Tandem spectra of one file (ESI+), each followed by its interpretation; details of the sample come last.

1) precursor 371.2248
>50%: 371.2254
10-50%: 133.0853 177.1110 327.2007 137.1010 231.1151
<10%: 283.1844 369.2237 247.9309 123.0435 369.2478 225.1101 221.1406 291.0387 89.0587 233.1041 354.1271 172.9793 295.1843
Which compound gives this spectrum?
Ion formula C16H35O9+; adduct and structure open. A better scan would help confirm this. Confidence 0.93. Observed at 157 s.
Peak assignments: m/z 327.2007 C14H31O8+ (C2H4O lost); m/z 177.1110 C8H17O4+ (C8H18O5 lost); m/z 133.0853 C6H13O3+; m/z 123.0435 C7H7O2+; m/z 89.0587 C4H9O2+

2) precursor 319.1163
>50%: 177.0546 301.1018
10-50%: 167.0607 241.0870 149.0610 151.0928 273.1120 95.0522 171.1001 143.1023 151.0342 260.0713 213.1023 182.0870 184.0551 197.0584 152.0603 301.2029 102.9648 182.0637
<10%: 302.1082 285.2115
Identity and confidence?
Tentative composition C17H19O6+. A better scan would help confirm this. Observed at 183 s.

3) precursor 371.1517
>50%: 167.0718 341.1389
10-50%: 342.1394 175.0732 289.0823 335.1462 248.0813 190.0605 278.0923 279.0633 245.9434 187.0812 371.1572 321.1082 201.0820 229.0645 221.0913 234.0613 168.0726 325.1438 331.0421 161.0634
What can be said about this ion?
Tentative composition C21H23O6+. A better scan would help confirm this. Some main peaks are unassigned, so the spectrum may be mixed. Observed at 212 s.

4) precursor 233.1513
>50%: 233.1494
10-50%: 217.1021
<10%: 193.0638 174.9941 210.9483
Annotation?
Tentative composition C13H22NaO2+. Another ion of the same compound would help confirm this. Observed at 223 s.

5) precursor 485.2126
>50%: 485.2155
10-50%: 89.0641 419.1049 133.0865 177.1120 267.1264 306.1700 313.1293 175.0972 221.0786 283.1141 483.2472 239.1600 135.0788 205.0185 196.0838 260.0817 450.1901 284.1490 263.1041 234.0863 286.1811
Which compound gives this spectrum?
Tentative composition C25H34NaO8+. Another ion of the same compound would help confirm this. Observed at 231 s.

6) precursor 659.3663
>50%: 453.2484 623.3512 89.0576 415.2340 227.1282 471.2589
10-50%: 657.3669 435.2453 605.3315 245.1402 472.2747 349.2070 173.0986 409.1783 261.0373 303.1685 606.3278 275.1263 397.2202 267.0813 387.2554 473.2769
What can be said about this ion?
Tentative composition C33H55O13+. A better scan would help confirm this. Observed at 311 s.

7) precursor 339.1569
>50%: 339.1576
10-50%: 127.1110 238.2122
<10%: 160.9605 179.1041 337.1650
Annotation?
Tentative composition C19H24NaO4+. Observed at 362 s.

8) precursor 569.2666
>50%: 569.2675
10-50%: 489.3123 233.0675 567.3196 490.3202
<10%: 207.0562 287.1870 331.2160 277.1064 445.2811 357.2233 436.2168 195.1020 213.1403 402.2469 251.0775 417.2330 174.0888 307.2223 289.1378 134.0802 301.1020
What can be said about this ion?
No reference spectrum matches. No confident formula. Losses from the precursor: SO3 to 489.3123. Low-mass fragments fit 134.0802 C5H12NO3+. Observed at 369 s.

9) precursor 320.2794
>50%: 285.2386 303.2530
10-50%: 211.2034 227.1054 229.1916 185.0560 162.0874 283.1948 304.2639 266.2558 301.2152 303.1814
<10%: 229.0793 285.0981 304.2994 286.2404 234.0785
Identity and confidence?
Ion formula C17H38NO4+; adduct and structure open. Observed at 389 s.

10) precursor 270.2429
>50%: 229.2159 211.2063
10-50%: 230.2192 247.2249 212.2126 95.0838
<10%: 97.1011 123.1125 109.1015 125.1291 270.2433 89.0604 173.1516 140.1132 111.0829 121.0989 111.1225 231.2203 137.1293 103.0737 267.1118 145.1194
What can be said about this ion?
Tentative composition C16H32NO2+. Confidence 0.84. Observed at 416 s.
Peak assignments: m/z 270.2433 precursor; m/z 229.2159 C14H29O2+ (C2H3N lost); m/z 211.2063 C14H27O+ (C2H5NO lost); m/z 109.1015 C8H13+ (C8H19NO2 lost); m/z 97.1011 C7H13+ (C9H19NO2 lost)

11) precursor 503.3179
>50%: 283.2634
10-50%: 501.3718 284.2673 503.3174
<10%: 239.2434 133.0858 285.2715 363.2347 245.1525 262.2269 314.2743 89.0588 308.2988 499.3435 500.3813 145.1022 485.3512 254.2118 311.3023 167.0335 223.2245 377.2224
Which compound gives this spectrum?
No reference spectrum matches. No confident formula. Low-mass fragments fit 145.1022 C11H13+, 89.0588 C4H9O2+. Observed at 439 s.

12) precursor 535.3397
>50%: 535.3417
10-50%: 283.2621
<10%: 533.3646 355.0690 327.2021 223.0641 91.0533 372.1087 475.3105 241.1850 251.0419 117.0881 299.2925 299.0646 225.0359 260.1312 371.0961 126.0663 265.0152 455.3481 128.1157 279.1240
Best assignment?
Ion formula C32H48NaO5+; adduct and structure open. Another ion of the same compound would help confirm this. Observed at 451 s.

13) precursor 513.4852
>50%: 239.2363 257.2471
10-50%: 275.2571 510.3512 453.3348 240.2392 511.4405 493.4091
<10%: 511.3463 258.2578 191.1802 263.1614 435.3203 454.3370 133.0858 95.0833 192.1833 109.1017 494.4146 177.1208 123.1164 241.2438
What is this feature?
Tentative composition C32H65O4+. A better scan would help confirm this. Confidence 0.79. Observed at 452 s.
Peak assignments: m/z 275.2571 C16H35O3+; m/z 257.2471 C16H33O2+; m/z 239.2363 C16H31O+; m/z 191.1802 C14H23+; m/z 123.1164 C9H15+; m/z 109.1017 C8H13+

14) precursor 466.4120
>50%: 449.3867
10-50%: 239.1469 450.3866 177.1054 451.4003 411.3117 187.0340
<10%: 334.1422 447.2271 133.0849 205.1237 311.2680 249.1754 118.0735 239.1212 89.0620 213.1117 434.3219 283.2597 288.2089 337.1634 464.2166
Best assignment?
Likely formula C25H52O6 ([M+NH4]+, ion C25H56NO6+). A better scan would help confirm this. Confidence 0.74. Observed at 454 s.
Candidates for C25H52O6 [M+NH4]+, with the chance of each: CCCCCCCCCCCCCCCOCCOCCOCCOCCOCCO (35%); CC(C)CCCC(C)CCCC(C)CCOCCOCCOCCOCCOCCO (3%); other (62%)
Peak assignments: m/z 449.3867 C25H53O6+ (NH3 lost); m/z 239.1469 C10H23O6+

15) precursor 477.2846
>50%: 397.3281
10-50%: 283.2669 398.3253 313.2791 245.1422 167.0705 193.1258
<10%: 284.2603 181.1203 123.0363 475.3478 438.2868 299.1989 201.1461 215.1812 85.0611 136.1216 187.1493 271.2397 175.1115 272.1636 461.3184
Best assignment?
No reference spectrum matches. No confident formula. Losses from the precursor: SO3 to 397.3281. Observed at 454 s.

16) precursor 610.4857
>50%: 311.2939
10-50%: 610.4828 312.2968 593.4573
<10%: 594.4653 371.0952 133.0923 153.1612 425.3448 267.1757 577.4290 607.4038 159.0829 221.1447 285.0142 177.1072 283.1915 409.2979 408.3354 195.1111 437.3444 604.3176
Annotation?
[M+NH4]+ of C32H64O9; a weak lead is CCCCCCCCCCCCCCCCCC(=O)OCCOCCOCCOCCOCCOCCOCCO or something close to it. Likely class: Fatty Acyls. A better scan would help confirm this. Confidence 0.53. Observed at 480 s.
Candidates for C32H64O9 [M+NH4]+, with the chance of each: CCCCCCCCCCCCCCCCCC(=O)OCCOCCOCCOCCOCCOCCOCCO (53%); other (47%)
Peak assignments: m/z 610.4828 precursor; m/z 593.4573 C32H65O9+ (NH3 lost); m/z 311.2939 C20H39O2+

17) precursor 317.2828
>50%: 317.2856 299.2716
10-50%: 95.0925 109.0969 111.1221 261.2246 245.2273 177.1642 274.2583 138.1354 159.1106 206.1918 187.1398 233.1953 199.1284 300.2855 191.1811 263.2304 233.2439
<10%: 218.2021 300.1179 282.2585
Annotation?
Tentative composition C22H37O+. Some main peaks are unassigned, so the spectrum may be mixed. Observed at 486 s.

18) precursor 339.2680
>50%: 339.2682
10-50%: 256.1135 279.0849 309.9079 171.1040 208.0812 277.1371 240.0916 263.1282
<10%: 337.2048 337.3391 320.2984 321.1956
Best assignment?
Tentative composition C22H36NaO+. Another ion of the same compound would help confirm this. Observed at 487 s.

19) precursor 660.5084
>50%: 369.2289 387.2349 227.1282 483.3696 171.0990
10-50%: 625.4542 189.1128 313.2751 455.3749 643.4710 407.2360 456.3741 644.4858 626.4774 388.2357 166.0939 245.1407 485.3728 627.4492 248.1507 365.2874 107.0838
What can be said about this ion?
Tentative composition C36H70NO9+. A better scan would help confirm this. Observed at 488 s.

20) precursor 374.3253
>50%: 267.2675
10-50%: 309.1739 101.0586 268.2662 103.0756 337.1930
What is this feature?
Tentative composition C21H44NO4+. Confidence 0.75. Observed at 489 s.
Peak assignments: m/z 267.2675 C18H35O+ (C3H9NO3 lost); m/z 103.0756 C5H11O2+; m/z 101.0586 C5H9O2+

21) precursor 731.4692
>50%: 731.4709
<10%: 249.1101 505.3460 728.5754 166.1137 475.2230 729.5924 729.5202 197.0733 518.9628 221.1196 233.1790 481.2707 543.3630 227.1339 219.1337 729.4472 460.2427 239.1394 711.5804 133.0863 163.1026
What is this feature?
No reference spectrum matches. No confident formula. Low-mass fragments fit 133.0863 C6H13O3+. Observed at 497 s.

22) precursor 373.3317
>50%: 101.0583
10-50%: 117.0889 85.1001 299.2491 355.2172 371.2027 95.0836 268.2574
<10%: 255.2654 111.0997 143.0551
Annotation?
Tentative composition C22H45O4+. A better scan would help confirm this. Observed at 507 s.

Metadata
Sample origin: Homo sapiens
MS platform: maXis
Preparation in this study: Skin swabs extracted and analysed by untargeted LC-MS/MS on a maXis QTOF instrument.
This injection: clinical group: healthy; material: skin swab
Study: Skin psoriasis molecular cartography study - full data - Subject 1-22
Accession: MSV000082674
